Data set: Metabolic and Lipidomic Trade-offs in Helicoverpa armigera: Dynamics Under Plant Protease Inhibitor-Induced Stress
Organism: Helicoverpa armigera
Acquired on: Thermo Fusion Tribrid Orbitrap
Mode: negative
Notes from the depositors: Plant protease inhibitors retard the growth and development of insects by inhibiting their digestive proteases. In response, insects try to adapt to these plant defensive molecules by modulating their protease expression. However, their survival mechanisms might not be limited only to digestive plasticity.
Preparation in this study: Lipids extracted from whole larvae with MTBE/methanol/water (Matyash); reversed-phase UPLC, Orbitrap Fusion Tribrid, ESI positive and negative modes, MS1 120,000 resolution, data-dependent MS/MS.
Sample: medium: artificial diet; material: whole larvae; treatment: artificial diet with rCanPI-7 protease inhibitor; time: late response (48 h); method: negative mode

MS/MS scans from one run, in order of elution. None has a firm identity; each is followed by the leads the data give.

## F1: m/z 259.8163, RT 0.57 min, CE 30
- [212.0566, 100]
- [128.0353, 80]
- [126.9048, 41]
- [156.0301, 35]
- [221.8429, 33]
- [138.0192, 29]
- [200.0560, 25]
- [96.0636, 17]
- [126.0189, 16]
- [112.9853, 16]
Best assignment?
Likely inorganic or metal-containing ion. A better scan would help confirm this. Confidence 0.78. The spectrum may be mixed.

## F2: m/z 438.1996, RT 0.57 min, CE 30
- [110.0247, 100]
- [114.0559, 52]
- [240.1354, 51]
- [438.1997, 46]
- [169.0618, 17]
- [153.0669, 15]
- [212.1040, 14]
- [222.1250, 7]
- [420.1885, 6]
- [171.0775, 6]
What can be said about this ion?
Fragment formulas: 114.0559 C5H8NO2-, 110.0247 C5H4NO2-. Ion C19H28N5O7-, likely [M-H]- of C19H29N5O7; structure open. Confidence 0.80.

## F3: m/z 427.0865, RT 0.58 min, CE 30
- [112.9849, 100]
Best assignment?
The ion is C16H20NaO12-. This ion alone may not settle the call. Confidence 0.96.

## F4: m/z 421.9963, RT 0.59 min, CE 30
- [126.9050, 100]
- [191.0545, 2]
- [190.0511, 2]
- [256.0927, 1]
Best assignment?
Likely inorganic or metal-containing ion. Confidence 0.80.

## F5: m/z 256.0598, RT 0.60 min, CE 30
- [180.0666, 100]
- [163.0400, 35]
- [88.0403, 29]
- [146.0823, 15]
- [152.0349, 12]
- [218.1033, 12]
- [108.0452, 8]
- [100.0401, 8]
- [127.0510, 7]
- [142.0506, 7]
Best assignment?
No confident formula. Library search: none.

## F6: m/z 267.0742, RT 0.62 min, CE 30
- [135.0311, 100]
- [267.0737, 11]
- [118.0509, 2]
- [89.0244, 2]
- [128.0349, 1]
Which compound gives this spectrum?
Mass differences fit C5H8O4 to 135.0311. Tentatively Inosine, O=c1nc[nH]c2c1ncn2C1OC(CO)C(O)C1O or a related isomer (C10H12N4O5, [M-H]-). Confidence 0.52.
Structure candidates for C10H12N4O5 [M-H]-, most likely first: 0.36 Inosine, O=c1nc[nH]c2c1ncn2C1OC(CO)C(O)C1O; 0.09 Allopurinol riboside, OCC1OC(n2ncc3c(O)ncnc32)C(O)C1O; 0.55 none of these

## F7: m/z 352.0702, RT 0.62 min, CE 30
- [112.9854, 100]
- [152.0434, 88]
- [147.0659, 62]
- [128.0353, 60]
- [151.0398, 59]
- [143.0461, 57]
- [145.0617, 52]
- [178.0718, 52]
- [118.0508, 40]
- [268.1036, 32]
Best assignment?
No confident formula. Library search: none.

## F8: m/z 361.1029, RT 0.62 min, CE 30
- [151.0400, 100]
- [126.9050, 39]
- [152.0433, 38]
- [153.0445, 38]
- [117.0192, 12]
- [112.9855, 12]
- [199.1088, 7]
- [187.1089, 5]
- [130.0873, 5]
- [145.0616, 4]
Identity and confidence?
Tentative composition C15H19O10-. What was isolated is the M+2 isotope of that ion.

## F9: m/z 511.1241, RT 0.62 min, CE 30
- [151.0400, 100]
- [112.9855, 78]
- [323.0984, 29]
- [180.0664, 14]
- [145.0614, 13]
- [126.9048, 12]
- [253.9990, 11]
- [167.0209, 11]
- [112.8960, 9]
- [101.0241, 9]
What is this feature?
Tentative composition C20H28ClO13-. This ion alone may not settle the call. Confidence 0.82.

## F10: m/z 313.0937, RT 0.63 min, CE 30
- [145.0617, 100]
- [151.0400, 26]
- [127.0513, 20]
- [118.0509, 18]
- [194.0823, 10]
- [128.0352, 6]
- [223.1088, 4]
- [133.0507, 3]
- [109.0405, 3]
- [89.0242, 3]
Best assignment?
Mass differences fit C6H10O5 to 151.0400. The ion is C14H17O8-. This ion alone may not settle the call. Some main peaks are unassigned, so the spectrum may be mixed.

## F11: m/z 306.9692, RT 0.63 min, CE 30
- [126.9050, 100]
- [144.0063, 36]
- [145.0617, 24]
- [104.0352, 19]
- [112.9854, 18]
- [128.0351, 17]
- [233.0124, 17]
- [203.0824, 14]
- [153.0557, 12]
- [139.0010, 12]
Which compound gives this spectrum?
Mass differences fit C6H12O6 to 126.9050. No confident formula. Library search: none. The spectrum may be mixed.

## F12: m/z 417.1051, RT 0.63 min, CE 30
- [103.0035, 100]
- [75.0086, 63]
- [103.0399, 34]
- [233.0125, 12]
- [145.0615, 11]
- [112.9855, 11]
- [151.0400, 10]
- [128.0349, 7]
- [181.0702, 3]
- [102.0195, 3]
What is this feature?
Tentative formulas, best first: C18H17N4O8- 0.14. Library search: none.

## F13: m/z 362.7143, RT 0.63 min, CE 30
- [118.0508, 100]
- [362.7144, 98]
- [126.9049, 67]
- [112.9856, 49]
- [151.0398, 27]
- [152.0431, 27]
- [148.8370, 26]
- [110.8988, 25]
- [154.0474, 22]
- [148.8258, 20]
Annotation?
Likely inorganic or metal-containing ion. A better scan would help confirm this. Confidence 0.78.

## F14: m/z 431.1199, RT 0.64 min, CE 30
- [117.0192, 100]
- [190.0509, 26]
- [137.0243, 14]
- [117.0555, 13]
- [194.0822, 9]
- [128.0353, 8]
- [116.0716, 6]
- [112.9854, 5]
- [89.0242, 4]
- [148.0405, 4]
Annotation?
Tentative composition C18H23O12-. Confidence 0.80.

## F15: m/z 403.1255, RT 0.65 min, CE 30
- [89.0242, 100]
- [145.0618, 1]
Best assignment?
Tentative composition C17H23O11-. A better scan would help confirm this. Confidence 0.80.

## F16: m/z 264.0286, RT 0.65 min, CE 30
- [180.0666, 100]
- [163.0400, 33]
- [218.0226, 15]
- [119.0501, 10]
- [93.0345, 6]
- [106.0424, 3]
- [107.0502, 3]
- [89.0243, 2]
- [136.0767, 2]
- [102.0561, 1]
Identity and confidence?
Mass differences fit CH2O2 to 218.0226. Tentative formulas, best first: C9H11ClNO6- 0.43. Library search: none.

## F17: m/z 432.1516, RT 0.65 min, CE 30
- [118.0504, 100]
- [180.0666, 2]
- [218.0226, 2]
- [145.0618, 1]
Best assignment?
Tentative composition C18H26NO11-. Confidence 0.67.

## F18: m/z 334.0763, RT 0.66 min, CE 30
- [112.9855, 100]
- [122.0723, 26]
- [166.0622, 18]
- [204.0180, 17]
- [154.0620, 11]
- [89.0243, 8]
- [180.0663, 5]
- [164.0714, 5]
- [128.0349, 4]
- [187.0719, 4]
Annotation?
Tentative composition C10H17NNaO10-. This ion alone may not settle the call. Confidence 0.83.

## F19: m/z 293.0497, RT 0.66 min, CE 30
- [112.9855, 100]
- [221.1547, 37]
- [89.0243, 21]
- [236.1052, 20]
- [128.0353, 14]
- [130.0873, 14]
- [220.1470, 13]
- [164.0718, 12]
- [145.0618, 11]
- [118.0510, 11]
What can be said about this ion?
Mass differences fit C6H12O6 to 112.9855. No confident formula. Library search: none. The spectrum may be mixed.

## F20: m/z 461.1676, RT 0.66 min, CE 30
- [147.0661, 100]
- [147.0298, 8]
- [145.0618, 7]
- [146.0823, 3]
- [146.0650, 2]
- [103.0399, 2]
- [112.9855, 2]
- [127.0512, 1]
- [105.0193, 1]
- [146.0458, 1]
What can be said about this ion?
Tentatively CCC(C)(O)C(O)C(=O)OCc1ccc(OC2OC(CO)C(O)C(O)C2O)cc1 or a related isomer (C19H28O10, [M+HCOO]-). Confidence 0.53.
Structure candidates for C19H28O10 [M+HCOO]-, most likely first: 0.19 CCC(C)(O)C(O)C(=O)OCc1ccc(OC2OC(CO)C(O)C(O)C2O)cc1; 0.81 none of these

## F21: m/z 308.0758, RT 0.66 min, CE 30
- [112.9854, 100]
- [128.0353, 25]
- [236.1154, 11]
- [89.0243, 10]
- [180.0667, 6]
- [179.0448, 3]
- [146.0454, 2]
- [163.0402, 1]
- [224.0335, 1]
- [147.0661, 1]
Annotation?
No confident formula. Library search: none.

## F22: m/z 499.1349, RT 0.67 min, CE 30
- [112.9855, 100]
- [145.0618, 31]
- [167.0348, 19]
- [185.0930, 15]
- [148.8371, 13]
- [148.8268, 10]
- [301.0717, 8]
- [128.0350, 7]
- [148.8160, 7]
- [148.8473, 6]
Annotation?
Ion C22H22F3N2O8-, likely [M+CF3COO]- of C20H22N2O6; structure open. This ion alone may not settle the call. Confidence 0.75.

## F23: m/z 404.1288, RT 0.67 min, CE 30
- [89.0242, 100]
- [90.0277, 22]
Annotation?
Tentative composition C17H23O11-. What was isolated is the M+1 isotope of that ion. Confidence 0.89.

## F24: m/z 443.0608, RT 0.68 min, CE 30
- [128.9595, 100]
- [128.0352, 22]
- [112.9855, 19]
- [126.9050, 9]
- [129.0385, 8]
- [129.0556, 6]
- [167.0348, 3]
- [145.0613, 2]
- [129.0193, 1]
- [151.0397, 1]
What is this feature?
Tentative formulas, best first: C17H19N2O8S2- 0.15. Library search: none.

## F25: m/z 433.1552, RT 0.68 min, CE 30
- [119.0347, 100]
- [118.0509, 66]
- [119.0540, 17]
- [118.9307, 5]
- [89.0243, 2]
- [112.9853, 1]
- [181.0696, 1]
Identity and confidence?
Tentative formulas, best first: C20H25N4O5S- 0.44. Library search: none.

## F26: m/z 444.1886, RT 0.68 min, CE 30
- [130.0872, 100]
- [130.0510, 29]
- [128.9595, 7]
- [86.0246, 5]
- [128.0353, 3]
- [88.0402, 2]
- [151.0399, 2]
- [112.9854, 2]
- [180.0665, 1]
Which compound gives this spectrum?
Tentative formulas, best first: C20H30NO10- 0.70. If right, neutral C20H31NO10, [M-H]-. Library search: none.

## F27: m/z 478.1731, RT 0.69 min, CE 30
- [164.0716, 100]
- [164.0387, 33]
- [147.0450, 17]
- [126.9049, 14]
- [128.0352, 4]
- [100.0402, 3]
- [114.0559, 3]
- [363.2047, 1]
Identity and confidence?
Tentative formulas, best first: C20H32NO10S- 0.38; C24H32NO5S2- 0.22. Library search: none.

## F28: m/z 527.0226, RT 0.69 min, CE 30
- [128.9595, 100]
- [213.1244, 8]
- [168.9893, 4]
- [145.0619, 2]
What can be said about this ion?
Likely inorganic or metal-containing ion. Confidence 0.80.

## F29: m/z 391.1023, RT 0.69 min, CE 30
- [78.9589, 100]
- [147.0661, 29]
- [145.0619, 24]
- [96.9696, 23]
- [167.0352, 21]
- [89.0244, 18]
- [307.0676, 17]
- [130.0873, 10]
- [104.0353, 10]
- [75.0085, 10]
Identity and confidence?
Tentative formulas, best first: C13H20N4O8P- 0.33. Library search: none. The spectrum may be mixed.

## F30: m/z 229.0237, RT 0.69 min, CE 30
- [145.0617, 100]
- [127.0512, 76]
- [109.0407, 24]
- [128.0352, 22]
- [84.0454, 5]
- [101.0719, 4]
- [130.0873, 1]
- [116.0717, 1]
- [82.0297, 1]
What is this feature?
No confident formula. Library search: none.
